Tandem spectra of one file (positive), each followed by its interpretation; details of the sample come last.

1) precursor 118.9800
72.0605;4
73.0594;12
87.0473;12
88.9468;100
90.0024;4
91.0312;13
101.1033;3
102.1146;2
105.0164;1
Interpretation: Reads as inorganic or metal-containing ion. This scan alone may not settle the call. tR 10.4 min.

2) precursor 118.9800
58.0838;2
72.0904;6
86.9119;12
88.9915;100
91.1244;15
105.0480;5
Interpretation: Reads as inorganic or metal-containing ion. This scan alone may not settle the call. tR 10.3 min.

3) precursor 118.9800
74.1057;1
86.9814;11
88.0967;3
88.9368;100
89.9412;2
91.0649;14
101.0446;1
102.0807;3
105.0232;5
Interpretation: Reads as inorganic or metal-containing ion. This scan alone may not settle the call. tR 10.4 min.

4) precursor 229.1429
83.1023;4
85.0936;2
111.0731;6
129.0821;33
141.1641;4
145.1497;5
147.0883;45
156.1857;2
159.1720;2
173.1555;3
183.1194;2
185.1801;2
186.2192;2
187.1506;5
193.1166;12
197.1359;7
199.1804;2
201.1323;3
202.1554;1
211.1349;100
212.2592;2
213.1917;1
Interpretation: C12H21O4+; most likely C12H20O4 as [M+H]+. No structure assigned. This scan alone may not settle the call. tR 10.3 min.
Peak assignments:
211.1349: C12H19O3+ (H2O lost)

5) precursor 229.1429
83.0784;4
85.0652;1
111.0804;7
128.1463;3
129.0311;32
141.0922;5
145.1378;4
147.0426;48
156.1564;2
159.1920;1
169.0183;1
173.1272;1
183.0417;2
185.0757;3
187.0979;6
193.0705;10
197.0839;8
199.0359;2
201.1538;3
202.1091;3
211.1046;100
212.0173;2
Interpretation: Ion formula probably C12H21O4+. This scan alone may not settle the call. Much of the strong signal is not assigned to this ion. tR 10.3 min.

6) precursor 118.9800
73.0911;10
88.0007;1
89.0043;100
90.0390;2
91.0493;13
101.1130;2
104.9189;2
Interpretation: Reads as inorganic or metal-containing ion. This scan alone may not settle the call. tR 10.3 min.

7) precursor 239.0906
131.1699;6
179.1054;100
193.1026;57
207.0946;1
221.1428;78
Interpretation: Ion formula C12H15O5+; adduct and structure open. This scan alone may not settle the call. Much of the strong signal is not assigned to this ion. tR 10.4 min.

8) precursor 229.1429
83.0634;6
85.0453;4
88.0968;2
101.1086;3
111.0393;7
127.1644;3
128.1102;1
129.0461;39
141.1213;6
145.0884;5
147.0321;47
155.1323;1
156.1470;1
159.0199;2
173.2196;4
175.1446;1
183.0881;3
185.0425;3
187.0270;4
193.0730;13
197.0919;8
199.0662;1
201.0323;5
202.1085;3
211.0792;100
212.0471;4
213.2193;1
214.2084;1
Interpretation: Ion formula C12H21O4+; adduct and structure open. This scan alone may not settle the call. Much of the strong signal is not assigned to this ion. tR 10.4 min.

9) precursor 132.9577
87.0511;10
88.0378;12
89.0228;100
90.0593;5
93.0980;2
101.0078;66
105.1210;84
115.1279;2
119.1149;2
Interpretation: Reads as inorganic or metal-containing ion. This scan alone may not settle the call. tR 10.3 min.

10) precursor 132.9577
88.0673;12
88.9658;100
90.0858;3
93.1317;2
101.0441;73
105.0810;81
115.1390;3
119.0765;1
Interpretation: Reads as inorganic or metal-containing ion. This scan alone may not settle the call. tR 10.3 min.

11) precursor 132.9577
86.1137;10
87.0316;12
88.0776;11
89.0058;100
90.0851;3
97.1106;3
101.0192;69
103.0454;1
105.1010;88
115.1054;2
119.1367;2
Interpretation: Reads as inorganic or metal-containing ion. This scan alone may not settle the call. tR 10.4 min.

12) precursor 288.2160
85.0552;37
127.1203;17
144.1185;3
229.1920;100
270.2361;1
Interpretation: Ion formula probably C15H30NO4+. This scan alone may not settle the call. Much of the strong signal is not assigned to this ion. tR 10.4 min.

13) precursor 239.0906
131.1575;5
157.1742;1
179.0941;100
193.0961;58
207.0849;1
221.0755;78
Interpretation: Ion formula probably C12H15O5+. This scan alone may not settle the call. Much of the strong signal is not assigned to this ion. tR 10.3 min.

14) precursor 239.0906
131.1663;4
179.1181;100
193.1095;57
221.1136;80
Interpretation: Ion formula probably C12H15O5+. This scan alone may not settle the call. Much of the strong signal is not assigned to this ion. tR 10.3 min.

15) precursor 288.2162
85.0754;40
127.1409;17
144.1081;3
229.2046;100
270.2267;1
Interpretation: Ion formula C15H30NO4+; adduct and structure open. Class: Fatty Acyls. This scan alone may not settle the call. tR 10.4 min.

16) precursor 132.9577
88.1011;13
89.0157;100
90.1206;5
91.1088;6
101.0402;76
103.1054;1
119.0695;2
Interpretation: Reads as inorganic or metal-containing ion. This scan alone may not settle the call. tR 10.4 min.

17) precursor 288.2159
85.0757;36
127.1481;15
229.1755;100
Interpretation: Ion formula C15H30NO4+; adduct and structure open. This scan alone may not settle the call. Much of the strong signal is not assigned to this ion. tR 10.4 min.

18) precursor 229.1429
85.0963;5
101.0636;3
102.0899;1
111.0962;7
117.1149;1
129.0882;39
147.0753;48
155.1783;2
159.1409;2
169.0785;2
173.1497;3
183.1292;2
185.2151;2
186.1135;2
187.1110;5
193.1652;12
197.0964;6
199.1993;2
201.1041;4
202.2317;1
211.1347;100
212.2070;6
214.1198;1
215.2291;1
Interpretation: Ion formula probably C12H21O4+. This scan alone may not settle the call. tR 10.4 min.
Peak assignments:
211.1347: C12H19O3+ (H2O lost)

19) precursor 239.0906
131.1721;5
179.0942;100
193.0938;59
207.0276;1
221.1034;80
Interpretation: Ion formula probably C12H15O5+. This scan alone may not settle the call. Much of the strong signal is not assigned to this ion. tR 10.3 min.

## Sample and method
Source: Homo sapiens
MS platform: LTQ Orbitrap Velos (Thermo Scientific)
Preparation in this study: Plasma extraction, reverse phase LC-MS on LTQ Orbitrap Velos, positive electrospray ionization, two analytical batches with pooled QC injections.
Material: maternal plasma
Dataset: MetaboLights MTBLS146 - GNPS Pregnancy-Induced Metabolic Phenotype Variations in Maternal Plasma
Tags: Homo sapiens
